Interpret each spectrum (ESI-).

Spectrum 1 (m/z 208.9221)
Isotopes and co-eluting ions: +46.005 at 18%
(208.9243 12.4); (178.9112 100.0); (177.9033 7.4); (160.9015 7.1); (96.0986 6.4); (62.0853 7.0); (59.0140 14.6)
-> Neutral losses: CH2O to 178.9112. Observed at 15.2 min. Collision energy 40.

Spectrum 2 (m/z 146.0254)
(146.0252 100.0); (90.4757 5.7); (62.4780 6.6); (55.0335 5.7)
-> Best ion formula, uncertain: C8H4NO2-. A better scan would help confirm this. Observed at 15.1 min. Collision energy 40.

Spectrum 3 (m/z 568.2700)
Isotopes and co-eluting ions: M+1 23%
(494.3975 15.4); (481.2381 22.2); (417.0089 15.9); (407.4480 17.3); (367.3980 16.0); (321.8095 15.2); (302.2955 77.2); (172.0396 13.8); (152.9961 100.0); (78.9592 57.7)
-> Probably LPS 22:6, C28H44NO9P, as [M-H]-. Confidence 0.72. Observed at 15.2 min. Collision energy 40.
Peak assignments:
78.9592: O3P-
152.9961: C3H6O5P-
481.2381: C25H38O7P-

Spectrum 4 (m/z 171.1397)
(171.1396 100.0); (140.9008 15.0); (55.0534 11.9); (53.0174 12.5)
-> Ion formula C10H19O2-; adduct and structure open. The spectrum may be mixed. Observed at 15.1 min. Collision energy 40.

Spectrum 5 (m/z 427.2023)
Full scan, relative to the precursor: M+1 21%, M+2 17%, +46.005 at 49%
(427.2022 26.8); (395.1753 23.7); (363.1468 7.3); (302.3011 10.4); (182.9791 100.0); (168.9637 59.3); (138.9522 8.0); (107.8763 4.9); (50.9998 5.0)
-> Neutral losses: CH4O to 395.1753. Tentative formulas, best first: C18H35O9S- (score 0.17, explains 63%). Observed at 15.1 min. Collision energy 40.

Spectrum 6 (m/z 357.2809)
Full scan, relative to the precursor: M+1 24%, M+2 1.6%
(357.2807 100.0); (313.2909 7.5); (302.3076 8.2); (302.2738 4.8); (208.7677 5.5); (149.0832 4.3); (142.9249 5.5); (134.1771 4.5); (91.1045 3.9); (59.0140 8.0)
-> Best ion formula, uncertain: C24H37O2-. Observed at 15.2 min. Collision energy 40.

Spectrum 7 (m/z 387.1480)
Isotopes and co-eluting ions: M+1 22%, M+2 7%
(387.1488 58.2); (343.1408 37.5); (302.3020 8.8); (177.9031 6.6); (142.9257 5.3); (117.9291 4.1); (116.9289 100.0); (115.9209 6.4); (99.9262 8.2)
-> Probably not a sample metabolite as such: iron adduct ion, FeC17H31O6-. Confidence 0.52. Observed at 15.2 min. Collision energy 40.

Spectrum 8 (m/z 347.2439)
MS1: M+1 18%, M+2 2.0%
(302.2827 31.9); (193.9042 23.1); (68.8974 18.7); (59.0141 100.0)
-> Best ion formula, uncertain: C18H35O6-. A better scan would help confirm this. Confidence 0.70. Observed at 15.1 min. Collision energy 40.
Peak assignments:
59.0141: C2H3O2-

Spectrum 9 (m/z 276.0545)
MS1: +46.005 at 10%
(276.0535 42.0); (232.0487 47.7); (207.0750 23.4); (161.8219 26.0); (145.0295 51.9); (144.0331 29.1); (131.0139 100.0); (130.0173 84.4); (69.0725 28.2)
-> Tentative formulas, best first: C13H11ClN3O2- (score 0.12, explains 59%). Observed at 15.2 min. Collision energy 40.

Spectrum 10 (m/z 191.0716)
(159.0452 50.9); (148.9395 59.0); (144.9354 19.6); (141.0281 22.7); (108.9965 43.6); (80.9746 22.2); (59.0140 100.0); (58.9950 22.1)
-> Neutral losses: CH4O to 159.0452. Observed at 15.2 min. Collision energy 40.

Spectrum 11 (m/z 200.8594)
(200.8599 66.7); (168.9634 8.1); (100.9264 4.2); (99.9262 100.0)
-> Reads as inorganic or metal-containing ion. Confidence 0.80. Observed at 15.1 min. Collision energy 40.

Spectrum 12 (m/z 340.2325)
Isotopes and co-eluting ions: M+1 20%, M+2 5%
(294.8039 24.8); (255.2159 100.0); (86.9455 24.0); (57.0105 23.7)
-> Best ion formula, uncertain: C19H34NO2S-. Confidence 0.55. Observed at 15.2 min. Collision energy 40.
Peak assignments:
255.2159: C16H31S-

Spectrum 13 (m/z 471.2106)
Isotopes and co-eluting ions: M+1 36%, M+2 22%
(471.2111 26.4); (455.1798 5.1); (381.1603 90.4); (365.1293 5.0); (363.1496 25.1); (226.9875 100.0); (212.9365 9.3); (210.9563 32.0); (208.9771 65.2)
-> Tentative formulas, best first: C20H39O8S2- (score 0.13, explains 79%). Observed at 15.1 min. Collision energy 40.

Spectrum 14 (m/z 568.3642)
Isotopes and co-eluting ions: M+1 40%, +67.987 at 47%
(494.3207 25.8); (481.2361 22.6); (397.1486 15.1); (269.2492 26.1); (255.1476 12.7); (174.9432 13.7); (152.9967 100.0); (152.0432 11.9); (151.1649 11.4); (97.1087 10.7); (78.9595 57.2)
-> Tentative formulas, best first: C27H55NO9P- (score 0.76, explains 49%). Under C27H55NO9P-: assigned ions: 269.2492 C17H33O2-, 152.9967 C3H6O5P-, 78.9595 O3P-. Observed at 15.1 min. Collision energy 40.

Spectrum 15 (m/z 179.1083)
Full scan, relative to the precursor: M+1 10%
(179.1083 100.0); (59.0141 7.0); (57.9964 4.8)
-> Best ion formula, uncertain: C11H15O2-. A better scan would help confirm this. Confidence 0.79. Observed at 15.1 min. Collision energy 40.
Peak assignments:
59.0141: C2H3O2-
179.1083: precursor

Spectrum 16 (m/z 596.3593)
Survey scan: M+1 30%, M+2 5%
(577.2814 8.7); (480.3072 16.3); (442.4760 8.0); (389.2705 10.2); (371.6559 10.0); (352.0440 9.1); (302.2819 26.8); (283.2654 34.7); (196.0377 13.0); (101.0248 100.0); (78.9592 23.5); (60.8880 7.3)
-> Ion C28H55NO10P-, likely [M-H]- of C28H56NO10P; structure open. Confidence 0.82. Observed at 15.1 min. Collision energy 40.
Peak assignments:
78.9592: O3P-
101.0248: C4H5O3-
196.0377: C5H11NO5P-
283.2654: C18H35O2-
Possible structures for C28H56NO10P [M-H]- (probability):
CCCCCCCCCCCCCCCCCC(=O)OCC(COP(=O)(O)OCCN)OC(=O)CCC(O)OC (in silico) (0.14)
not listed (0.86)

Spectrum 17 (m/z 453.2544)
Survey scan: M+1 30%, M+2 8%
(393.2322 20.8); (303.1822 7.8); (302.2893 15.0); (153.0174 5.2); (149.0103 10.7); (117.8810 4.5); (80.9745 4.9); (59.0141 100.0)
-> Neutral losses: C2H4O2 to 393.2322. Observed at 15.1 min. Collision energy 40.

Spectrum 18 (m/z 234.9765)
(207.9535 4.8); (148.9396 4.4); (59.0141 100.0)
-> Tentative formulas, best first: C6H4ClN2O6- (score 0.12, explains 65%). Observed at 15.1 min. Collision energy 40.

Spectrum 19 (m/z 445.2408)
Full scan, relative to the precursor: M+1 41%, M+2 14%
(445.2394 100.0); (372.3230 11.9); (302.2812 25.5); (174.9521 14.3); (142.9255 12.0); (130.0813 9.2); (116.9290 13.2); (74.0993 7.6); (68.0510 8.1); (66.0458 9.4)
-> Best ion formula, uncertain: C20H42ClO6S-. Another ion of the same compound would help confirm this. Observed at 15.1 min. Collision energy 40.

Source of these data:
Sample origin: Mus musculus
MS platform: Thermo Q Exactive HF hybrid Orbitrap
Study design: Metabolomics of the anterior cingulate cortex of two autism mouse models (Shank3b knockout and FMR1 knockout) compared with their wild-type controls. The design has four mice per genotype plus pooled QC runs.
Material: anterior cingulate cortex
Genotype: Shank3b knockout
Sample metadata: chromatography: Reversed phase; Thermo Hypersil GOLD aQ (100 x 2.1mm,1.9um); sample source: Anterior Cingulate Cortex; treatment: KO
Project: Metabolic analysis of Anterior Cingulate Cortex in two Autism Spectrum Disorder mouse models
